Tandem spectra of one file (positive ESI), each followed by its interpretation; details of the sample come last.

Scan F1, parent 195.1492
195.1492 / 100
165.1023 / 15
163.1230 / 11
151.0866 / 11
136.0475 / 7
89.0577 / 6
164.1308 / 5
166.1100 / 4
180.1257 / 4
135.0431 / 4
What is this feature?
Tentative composition C11H19N2O+. A better scan would help confirm this. Elutes at 483 s.

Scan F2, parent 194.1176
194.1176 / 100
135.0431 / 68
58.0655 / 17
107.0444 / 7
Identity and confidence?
[M]+ of C11H16NO2; best candidate, uncertain: (4-carboxyphenyl)methyl-trimethylazanium, C[N+](C)(C)Cc1ccc(C(=O)O)cc1. (p = 0.58). Elutes at 503 s.
Possible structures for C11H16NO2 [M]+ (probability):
- (4-carboxyphenyl)methyl-trimethylazanium, C[N+](C)(C)Cc1ccc(C(=O)O)cc1 0.58
- (3-carboxyphenyl)methyl-trimethylazanium, C[N+](C)(C)Cc1cccc(C(=O)O)c1 0.06
- other 0.36
Assigned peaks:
- 58.0655 C3H8N+
- 135.0431 C8H7O2+ (loss of C3H9N)
- 194.1176 precursor

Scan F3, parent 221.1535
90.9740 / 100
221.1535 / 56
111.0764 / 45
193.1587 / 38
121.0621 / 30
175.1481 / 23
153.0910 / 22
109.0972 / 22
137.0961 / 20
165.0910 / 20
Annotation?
Tentative composition C14H21O2+. A better scan would help confirm this. Elutes at 495 s.

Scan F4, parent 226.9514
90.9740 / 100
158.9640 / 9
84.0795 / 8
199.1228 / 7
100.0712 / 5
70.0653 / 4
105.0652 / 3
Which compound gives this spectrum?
Likely inorganic or metal-containing ion. (p = 0.80). Elutes at 488 s.

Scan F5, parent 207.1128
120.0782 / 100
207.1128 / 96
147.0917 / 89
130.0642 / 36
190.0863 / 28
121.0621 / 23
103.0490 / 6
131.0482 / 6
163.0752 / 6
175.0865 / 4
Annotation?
Ion formula C11H15N2O2+; adduct and structure open. Another ion of the same compound would help confirm this. Elutes at 501 s.

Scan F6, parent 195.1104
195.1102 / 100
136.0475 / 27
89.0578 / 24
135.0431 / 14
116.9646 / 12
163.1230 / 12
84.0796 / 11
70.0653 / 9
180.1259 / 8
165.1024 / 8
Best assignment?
No formula scored well. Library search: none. Elutes at 477 s.

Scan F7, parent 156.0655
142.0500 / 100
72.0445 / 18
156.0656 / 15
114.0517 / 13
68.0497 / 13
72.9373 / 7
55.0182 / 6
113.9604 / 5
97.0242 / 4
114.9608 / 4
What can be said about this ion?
Ion formula C7H10NO3+; adduct and structure open. Another ion of the same compound would help confirm this. Elutes at 499 s.

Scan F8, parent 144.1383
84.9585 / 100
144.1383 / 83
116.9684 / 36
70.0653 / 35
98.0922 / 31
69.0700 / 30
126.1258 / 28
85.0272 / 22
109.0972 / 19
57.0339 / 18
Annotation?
Ion formula C8H18NO+; adduct and structure open. Elutes at 504 s.

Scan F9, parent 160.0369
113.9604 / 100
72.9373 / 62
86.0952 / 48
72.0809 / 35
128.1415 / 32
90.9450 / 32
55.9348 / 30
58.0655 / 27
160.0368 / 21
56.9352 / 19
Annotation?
Ion formula C7H7NNaO2+; adduct and structure open. Another ion of the same compound would help confirm this. Much of the strong signal is not assigned to this ion. Elutes at 499 s.

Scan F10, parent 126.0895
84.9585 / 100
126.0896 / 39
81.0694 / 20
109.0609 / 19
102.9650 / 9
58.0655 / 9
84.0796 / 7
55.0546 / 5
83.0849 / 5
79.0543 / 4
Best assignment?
Low-mass fragments fit 83.0849 C6H11+, 81.0694 C6H9+. No formula scored well. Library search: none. Elutes at 500 s.

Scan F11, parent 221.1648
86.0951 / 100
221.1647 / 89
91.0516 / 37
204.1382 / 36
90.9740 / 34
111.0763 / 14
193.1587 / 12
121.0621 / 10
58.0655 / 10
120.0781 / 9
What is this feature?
Tentative composition C13H21N2O+. The call may need more than this one scan. Elutes at 486 s.

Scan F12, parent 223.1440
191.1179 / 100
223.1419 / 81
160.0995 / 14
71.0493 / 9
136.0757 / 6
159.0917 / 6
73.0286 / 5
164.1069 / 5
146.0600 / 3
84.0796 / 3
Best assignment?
Tentative composition C12H19N2O2+. Another ion of the same compound would help confirm this. Elutes at 482 s.

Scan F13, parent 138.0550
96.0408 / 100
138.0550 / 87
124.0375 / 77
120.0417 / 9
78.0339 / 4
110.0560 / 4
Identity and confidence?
Ion formula C7H8NO2+; adduct and structure open. A better scan would help confirm this. Elutes at 503 s.

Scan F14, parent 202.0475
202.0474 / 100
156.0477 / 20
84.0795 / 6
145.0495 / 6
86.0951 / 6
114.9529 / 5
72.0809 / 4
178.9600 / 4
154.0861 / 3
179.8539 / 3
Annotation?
Low-mass fragments fit 145.0495 C7H5N4+. No formula scored well. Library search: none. Elutes at 485 s.

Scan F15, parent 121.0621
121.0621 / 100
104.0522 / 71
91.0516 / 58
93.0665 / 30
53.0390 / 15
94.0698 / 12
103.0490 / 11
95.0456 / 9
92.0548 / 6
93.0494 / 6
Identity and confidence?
Mass differences fit CO to 93.0665, CH2O to 91.0516. No formula scored well. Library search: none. Elutes at 481 s.

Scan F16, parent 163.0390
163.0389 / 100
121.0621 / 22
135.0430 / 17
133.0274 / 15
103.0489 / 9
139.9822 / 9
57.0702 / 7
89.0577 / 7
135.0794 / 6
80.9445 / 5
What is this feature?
C9H7O3+; most likely C9H6O3 as [M+H]+. No structure assigned. Elutes at 485 s.

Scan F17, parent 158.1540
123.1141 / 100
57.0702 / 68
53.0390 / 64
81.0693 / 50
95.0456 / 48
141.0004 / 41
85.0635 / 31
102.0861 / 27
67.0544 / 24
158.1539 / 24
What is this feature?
Ion formula C9H20NO+; adduct and structure open. (p = 0.92). Elutes at 484 s.
Possible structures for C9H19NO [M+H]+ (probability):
- 1-aminonon-3-en-2-ol, CCCCCC=CC(O)CN 0.10
- other 0.90
Assigned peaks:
- 53.0390 C4H5+
- 57.0702 C4H9+
- 67.0544 C5H7+ (loss of C4H13NO)
- 81.0693 C6H9+ (loss of C3H11NO)
- 85.0635 C5H9O+ (loss of C4H11N)
- 158.1539 precursor

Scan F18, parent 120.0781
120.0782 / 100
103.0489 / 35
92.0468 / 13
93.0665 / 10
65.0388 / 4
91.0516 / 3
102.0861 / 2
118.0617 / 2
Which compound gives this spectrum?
Mass differences fit HCN to 93.0665, C2H4 to 92.0468. No formula scored well. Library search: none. Elutes at 496 s.

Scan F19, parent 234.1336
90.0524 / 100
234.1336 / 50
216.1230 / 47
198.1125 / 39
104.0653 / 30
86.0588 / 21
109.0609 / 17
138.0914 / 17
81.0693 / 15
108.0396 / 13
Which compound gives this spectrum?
Low-mass fragments fit 81.0693 C6H9+. No formula scored well. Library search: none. Elutes at 476 s.

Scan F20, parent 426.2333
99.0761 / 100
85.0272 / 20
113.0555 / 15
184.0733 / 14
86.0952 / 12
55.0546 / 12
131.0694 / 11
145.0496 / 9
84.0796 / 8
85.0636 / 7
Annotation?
C18H36NO10+; most likely C18H32O10 as [M+NH4]+. No structure assigned. Much of the strong signal is not assigned to this ion. Elutes at 505 s.

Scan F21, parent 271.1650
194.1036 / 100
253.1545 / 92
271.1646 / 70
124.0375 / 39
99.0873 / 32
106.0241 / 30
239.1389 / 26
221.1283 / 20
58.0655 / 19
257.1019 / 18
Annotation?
No formula scored well. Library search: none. Elutes at 493 s.

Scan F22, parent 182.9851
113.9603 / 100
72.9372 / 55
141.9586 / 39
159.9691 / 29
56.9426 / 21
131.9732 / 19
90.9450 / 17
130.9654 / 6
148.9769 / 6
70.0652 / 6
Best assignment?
Likely inorganic or metal-containing ion. (p = 0.80). Elutes at 493 s.

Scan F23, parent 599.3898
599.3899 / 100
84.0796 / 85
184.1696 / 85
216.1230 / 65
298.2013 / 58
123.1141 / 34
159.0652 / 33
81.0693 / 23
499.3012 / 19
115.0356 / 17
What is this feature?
Low-mass fragments fit 159.0652 C8H7N4+, 81.0693 C6H9+. No formula scored well. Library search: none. Elutes at 504 s.

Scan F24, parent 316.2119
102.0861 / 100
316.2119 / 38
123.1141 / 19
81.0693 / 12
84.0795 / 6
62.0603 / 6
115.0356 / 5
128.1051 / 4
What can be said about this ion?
Ion formula C16H30NO5+; adduct and structure open. A better scan would help confirm this. Much of the strong signal is not assigned to this ion. Elutes at 496 s.

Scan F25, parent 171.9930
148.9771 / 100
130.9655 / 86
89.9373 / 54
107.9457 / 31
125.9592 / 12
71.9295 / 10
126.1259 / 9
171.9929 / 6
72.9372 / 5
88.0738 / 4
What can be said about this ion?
Likely inorganic or metal-containing ion. (p = 0.80). Elutes at 508 s.

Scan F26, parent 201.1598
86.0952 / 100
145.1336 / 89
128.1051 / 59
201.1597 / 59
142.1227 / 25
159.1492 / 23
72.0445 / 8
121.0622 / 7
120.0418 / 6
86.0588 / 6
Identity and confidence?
C10H21N2O2+; most likely C10H20N2O2 as [M+H]+. No structure assigned. The call may need more than this one scan. (p = 0.70). Elutes at 482 s.
Possible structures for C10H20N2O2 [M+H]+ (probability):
- CCC(=O)NCCCCCNC(C)=O (in silico) 0.17
- other 0.83
Assigned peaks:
- 72.0445 C3H6NO+
- 86.0588 C4H8NO+
- 86.0952 C5H12N+
- 128.1051 C7H14NO+ (loss of C3H7NO)
- 201.1597 precursor

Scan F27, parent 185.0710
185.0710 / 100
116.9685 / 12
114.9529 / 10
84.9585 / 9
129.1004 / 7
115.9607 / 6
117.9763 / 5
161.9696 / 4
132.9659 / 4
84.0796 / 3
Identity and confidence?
Tentative composition C11H9N2O+. Elutes at 478 s.

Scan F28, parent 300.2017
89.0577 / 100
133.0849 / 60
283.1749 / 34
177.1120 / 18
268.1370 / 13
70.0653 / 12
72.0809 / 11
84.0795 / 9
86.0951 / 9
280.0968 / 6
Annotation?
Tentative composition C12H30NO7+. Another ion of the same compound would help confirm this. Much of the strong signal is not assigned to this ion. Elutes at 488 s.

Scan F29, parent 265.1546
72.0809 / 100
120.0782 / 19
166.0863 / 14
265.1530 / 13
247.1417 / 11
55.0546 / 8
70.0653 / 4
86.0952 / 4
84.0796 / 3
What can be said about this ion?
[M+H]+ of C14H20N2O3; probably Valylphenylalanine, CC(C)C(N)C(=O)NC(Cc1ccccc1)C(=O)O or a near isomer. Class: Carboxylic acids and derivatives. (p = 0.85). Elutes at 495 s.
Possible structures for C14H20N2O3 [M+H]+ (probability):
- Valylphenylalanine, CC(C)C(N)C(=O)NC(Cc1ccccc1)C(=O)O 0.38
- other 0.62
Assigned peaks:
- 55.0546 C4H7+
- 72.0809 C4H10N+
- 247.1417 C14H19N2O2+ (loss of H2O)
- 265.1530 precursor

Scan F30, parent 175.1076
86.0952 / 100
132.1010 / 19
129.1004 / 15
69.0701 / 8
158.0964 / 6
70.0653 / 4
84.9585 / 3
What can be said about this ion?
Tentative composition C7H15N2O3+. The call may need more than this one scan. (p = 0.76). Elutes at 497 s.
Possible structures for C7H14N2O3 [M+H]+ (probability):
- 2-(carbamoylamino)-3-methylpentanoic acid, CCC(C)C(NC(N)=O)C(=O)O 0.29
- CC(C)CC(NC(N)=O)C(=O)O 0.03
- other 0.68
Assigned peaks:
- 69.0701 C5H9+
- 70.0653 C4H8N+
- 86.0952 C5H12N+ (loss of C2H3NO3)
- 129.1004 C6H13N2O+ (loss of CH2O2)
- 132.1010 C6H14NO2+ (loss of HNCO)

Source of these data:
Organism: Caenorhabditis elegans
Acquired on: Q Exactive HF
Preparation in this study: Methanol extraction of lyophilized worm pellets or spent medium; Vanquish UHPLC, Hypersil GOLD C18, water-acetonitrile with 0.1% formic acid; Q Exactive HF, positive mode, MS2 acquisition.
Genotype: cest-33 mutant
Method: positive ion mode
Material: worm body (endo-metabolome)
Data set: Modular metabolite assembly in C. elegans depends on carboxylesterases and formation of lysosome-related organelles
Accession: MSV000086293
